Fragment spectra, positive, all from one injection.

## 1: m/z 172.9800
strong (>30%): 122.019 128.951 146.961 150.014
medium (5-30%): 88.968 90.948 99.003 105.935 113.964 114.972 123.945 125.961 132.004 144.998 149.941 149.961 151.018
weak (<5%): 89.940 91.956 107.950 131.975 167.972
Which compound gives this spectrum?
Reads as inorganic or metal-containing ion. RT 56 s.

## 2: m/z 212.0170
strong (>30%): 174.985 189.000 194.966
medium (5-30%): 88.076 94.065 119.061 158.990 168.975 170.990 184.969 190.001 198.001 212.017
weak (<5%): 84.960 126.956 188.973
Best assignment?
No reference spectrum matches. Formula: undetermined. RT 57 s.

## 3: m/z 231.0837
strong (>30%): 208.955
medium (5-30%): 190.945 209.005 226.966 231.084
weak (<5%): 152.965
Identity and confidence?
Probably not a sample metabolite as such: calcium adduct ion, CaC8H19N2OS+. RT 59 s.

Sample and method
Source given for the study: environmental samples
Instrument: Q Exactive
Preparation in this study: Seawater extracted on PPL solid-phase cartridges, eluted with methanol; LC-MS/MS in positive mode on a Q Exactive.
Extract: PPL solid-phase extraction
Material: seawater dissolved organic matter
Method: positive mode
Study: Marine DOM Hawaii K-Bay Survey
